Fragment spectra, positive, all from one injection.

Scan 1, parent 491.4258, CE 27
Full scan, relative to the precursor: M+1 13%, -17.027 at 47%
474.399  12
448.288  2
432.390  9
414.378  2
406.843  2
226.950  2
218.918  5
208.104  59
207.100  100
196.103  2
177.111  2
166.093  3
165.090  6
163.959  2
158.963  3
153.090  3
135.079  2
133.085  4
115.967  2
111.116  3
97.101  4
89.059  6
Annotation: Tentatively alpha-TOCHOPHERYL ACETATE, CC(=O)Oc1c(C)c(C)c2c(c1C)CCC(C)(CCCC(C)CCCC(C)CCCC(C)C)O2 or a related isomer (C31H52O3, [M+NH4]+). The selected precursor is its M+1 isotope peak. (p = 0.56). Retention time: 6.3 min.

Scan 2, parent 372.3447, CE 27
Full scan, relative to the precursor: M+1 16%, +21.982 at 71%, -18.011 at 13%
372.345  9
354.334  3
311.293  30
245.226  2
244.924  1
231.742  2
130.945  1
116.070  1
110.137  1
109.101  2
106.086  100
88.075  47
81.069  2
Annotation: Likely N,N-bis(2-hydroxyethyl)octadecanamide, CCCCCCCCCCCCCCCCCC(=O)N(CCO)CCO or a close isomer (C22H45NO3, [M+H]+). Class: Fatty Acyls. (p = 0.77). Retention time: 6.3 min.
Peaks: 372.345: C22H46NO3+ (precursor); 311.293: C20H39O2+ (loss of C2H7NO); 106.086: C4H12NO2+; 88.075: C4H10NO+
Structure candidates for C22H45NO3 [M+H]+, most likely first: N,N-bis(2-hydroxyethyl)octadecanamide, CCCCCCCCCCCCCCCCCC(=O)N(CCO)CCO (0.77); not listed (0.23)

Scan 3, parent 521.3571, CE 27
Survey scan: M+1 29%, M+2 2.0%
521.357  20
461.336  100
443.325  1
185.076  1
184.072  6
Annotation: Ion C32H50NaO4+, likely [M+Na]+ of C32H50O4; structure open. This ion alone may not settle the call. (p = 0.85). Retention time: 6.4 min.
Peaks: 521.357: C32H50NaO4+ (precursor); 461.336: C30H46NaO2+ (loss of C2H4O2)

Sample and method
Species: Helicoverpa armigera
Acquired on: Thermo Fusion Tribrid Orbitrap
Medium: artificial diet
Time: mid response (12-24 h)
Treatment: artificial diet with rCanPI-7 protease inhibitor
Method: positive mode
Material: whole larvae
Sample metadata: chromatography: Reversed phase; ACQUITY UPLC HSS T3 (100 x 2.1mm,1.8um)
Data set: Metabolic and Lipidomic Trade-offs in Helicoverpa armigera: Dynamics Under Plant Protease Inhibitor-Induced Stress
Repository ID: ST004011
